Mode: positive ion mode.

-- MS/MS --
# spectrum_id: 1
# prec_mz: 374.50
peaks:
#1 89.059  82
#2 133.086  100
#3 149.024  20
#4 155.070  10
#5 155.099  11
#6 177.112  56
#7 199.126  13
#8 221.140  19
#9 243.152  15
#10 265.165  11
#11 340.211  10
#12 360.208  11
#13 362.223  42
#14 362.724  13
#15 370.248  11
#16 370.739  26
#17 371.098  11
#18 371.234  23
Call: Likely siloxane background ion. A better scan would help confirm this. Confidence 0.93. Observed at 9.1 min.

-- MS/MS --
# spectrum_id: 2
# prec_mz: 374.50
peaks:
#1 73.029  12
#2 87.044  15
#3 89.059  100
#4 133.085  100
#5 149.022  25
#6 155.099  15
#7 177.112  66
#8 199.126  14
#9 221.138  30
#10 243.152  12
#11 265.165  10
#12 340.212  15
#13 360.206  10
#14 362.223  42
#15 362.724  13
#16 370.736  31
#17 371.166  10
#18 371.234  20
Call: Likely siloxane background ion. A better scan would help confirm this. Confidence 0.93. Observed at 9.1 min.

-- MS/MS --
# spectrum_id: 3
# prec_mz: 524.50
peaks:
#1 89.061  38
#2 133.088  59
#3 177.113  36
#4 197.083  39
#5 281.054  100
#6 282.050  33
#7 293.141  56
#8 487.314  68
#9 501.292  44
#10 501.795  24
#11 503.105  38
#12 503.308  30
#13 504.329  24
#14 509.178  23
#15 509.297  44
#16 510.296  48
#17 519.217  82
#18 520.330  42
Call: Likely siloxane background ion. A better scan would help confirm this. Confidence 0.93. Observed at 9.1 min.

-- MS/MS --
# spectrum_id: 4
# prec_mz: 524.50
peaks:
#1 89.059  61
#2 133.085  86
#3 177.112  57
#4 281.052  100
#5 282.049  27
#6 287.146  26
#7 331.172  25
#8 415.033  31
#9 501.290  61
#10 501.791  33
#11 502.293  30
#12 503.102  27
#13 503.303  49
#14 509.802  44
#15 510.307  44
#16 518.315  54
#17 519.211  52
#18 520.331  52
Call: Likely siloxane background ion. A better scan would help confirm this. Confidence 0.93. Observed at 9.0 min.

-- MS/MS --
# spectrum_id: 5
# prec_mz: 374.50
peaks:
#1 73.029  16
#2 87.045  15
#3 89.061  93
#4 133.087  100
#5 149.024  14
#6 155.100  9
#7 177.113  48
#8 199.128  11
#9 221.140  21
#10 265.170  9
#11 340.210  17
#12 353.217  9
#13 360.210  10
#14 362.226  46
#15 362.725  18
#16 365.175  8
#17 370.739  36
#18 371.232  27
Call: Likely siloxane background ion. A better scan would help confirm this. Confidence 0.93. Observed at 9.0 min.

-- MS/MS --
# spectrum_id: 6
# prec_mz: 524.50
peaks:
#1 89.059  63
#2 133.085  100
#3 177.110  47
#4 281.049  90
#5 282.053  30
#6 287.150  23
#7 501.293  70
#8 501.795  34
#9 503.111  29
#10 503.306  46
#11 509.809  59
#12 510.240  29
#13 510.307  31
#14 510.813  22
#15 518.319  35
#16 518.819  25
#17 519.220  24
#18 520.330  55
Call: Likely siloxane background ion. A better scan would help confirm this. Confidence 0.93. Observed at 9.0 min.

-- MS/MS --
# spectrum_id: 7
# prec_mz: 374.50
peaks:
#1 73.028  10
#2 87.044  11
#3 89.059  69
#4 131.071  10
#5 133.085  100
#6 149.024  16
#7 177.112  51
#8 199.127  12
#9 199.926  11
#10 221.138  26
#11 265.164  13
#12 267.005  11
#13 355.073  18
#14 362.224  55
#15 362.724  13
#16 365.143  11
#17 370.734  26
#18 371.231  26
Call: Likely siloxane background ion. A better scan would help confirm this. Confidence 0.93. Observed at 9.1 min.

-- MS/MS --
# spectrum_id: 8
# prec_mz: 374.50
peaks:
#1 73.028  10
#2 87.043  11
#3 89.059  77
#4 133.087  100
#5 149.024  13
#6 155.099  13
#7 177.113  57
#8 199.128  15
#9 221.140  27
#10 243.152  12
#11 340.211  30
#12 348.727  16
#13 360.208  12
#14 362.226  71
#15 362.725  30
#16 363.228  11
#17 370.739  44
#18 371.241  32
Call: Likely siloxane background ion. A better scan would help confirm this. Confidence 0.93. Observed at 9.0 min.

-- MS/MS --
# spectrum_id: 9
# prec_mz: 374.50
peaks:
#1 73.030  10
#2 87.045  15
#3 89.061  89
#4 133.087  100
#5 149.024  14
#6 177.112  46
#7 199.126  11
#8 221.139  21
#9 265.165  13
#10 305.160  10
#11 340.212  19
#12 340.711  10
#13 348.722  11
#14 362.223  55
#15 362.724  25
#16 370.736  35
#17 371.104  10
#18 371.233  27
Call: Likely siloxane background ion. A better scan would help confirm this. Confidence 0.93. Observed at 9.0 min.

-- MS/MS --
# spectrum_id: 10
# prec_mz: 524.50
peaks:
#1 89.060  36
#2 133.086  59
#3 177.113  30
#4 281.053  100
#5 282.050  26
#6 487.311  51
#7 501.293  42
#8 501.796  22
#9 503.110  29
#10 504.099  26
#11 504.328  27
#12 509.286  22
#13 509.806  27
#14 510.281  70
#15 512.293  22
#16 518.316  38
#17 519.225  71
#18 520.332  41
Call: Likely siloxane background ion. A better scan would help confirm this. Confidence 0.93. Observed at 9.1 min.

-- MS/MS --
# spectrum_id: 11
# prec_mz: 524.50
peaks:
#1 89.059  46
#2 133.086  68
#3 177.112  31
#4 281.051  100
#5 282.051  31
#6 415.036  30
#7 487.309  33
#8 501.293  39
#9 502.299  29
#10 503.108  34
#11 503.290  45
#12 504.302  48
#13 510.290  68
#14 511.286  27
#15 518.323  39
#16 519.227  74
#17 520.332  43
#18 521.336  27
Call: Likely siloxane background ion. A better scan would help confirm this. Confidence 0.93. Observed at 9.1 min.

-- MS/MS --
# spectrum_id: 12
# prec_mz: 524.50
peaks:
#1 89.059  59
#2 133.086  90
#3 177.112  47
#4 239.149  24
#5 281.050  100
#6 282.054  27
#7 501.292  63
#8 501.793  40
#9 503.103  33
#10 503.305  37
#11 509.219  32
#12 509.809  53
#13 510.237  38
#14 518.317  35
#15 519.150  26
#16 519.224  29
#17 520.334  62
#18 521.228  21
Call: Likely siloxane background ion. A better scan would help confirm this. Confidence 0.93. Observed at 9.0 min.

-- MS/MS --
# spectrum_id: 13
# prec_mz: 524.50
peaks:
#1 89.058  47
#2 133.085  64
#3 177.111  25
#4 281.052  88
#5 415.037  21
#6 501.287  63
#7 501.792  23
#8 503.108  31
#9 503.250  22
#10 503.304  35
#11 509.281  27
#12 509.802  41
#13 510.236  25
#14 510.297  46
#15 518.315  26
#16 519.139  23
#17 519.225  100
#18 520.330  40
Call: Likely siloxane background ion. A better scan would help confirm this. Confidence 0.93. Observed at 9.0 min.

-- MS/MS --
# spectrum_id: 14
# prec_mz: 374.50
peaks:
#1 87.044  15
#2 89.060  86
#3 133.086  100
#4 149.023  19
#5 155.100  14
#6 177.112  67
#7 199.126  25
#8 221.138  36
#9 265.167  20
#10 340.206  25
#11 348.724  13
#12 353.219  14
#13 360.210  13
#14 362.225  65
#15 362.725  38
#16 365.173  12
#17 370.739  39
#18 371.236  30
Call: Likely siloxane background ion. A better scan would help confirm this. Confidence 0.93. Observed at 9.0 min.

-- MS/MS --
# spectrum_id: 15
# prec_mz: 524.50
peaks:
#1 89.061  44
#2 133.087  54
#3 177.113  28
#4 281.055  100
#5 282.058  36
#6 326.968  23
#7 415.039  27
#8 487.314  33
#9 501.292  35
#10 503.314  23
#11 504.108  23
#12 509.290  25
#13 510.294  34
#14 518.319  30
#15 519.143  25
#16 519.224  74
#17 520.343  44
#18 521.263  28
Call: Likely siloxane background ion. A better scan would help confirm this. Confidence 0.93. Observed at 9.1 min.

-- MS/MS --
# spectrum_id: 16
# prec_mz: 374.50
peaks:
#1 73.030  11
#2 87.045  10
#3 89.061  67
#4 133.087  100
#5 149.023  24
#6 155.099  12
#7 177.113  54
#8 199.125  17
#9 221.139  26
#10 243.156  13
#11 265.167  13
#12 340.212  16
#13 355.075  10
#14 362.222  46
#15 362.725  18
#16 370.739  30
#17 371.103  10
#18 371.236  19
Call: Likely siloxane background ion. A better scan would help confirm this. Confidence 0.93. Observed at 9.0 min.

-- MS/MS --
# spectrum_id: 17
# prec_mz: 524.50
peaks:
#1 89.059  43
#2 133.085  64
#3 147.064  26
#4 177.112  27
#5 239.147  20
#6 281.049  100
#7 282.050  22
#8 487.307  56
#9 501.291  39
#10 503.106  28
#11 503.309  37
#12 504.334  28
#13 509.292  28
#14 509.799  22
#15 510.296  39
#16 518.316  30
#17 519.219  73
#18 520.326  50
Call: Likely siloxane background ion. A better scan would help confirm this. Confidence 0.93. Observed at 9.1 min.

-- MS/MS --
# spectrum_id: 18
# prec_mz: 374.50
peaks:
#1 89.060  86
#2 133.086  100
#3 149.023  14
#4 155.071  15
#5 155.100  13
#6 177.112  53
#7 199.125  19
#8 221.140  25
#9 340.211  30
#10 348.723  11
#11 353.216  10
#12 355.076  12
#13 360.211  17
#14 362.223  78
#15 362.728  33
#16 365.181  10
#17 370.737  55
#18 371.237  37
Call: Likely siloxane background ion. A better scan would help confirm this. Confidence 0.93. Observed at 9.0 min.

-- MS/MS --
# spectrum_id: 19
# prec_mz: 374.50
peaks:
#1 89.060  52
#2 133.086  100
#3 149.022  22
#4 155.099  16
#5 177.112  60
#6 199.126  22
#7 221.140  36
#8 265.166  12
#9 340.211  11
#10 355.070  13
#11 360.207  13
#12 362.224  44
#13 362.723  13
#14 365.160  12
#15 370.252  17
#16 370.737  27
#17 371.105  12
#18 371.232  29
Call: Likely siloxane background ion. A better scan would help confirm this. Confidence 0.93. Observed at 9.1 min.

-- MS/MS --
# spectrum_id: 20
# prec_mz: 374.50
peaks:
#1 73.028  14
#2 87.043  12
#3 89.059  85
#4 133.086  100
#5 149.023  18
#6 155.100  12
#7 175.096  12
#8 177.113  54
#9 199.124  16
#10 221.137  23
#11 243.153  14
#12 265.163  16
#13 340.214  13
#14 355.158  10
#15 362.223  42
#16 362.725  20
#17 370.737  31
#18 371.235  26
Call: Likely siloxane background ion. A better scan would help confirm this. Confidence 0.93. Observed at 9.1 min.

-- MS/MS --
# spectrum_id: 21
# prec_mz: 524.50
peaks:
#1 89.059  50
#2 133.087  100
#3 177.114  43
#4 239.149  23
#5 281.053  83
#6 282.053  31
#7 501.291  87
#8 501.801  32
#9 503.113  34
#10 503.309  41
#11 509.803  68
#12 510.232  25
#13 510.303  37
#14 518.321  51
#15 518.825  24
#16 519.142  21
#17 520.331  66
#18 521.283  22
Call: Likely siloxane background ion. A better scan would help confirm this. Confidence 0.93. Observed at 9.0 min.

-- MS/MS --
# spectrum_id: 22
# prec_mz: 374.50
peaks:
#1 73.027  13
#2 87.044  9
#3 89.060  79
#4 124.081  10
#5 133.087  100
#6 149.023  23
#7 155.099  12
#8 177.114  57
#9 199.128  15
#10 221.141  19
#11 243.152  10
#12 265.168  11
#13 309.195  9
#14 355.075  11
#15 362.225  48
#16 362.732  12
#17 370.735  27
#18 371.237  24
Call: Likely siloxane background ion. A better scan would help confirm this. Confidence 0.93. Observed at 9.1 min.

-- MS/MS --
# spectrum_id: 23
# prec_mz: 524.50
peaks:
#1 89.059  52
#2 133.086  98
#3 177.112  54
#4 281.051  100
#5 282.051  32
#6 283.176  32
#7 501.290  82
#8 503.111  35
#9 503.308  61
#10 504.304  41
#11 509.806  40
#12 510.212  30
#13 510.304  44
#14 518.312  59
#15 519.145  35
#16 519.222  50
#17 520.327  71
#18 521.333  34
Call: Likely siloxane background ion. A better scan would help confirm this. Confidence 0.93. Observed at 9.0 min.

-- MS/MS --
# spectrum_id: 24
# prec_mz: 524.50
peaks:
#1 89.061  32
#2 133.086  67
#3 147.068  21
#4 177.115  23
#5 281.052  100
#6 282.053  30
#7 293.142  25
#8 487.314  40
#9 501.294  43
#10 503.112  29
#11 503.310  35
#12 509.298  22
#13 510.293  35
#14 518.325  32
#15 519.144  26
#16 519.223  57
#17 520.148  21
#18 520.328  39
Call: Likely siloxane background ion. A better scan would help confirm this. Confidence 0.93. Observed at 9.1 min.

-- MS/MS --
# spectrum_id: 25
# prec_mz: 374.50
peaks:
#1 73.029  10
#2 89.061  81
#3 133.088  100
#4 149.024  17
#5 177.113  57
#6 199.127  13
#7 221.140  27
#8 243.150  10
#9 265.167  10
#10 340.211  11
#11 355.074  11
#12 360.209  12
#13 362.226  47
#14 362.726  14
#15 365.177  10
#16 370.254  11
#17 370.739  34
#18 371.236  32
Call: Likely siloxane background ion. A better scan would help confirm this. Confidence 0.93. Observed at 9.1 min.

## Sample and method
Sample origin: Homo sapiens
Acquired on: TripleTOF 5600+
Method: SWATH positive mode
Clinical group: NASH without carcinoma
Material: serum
Data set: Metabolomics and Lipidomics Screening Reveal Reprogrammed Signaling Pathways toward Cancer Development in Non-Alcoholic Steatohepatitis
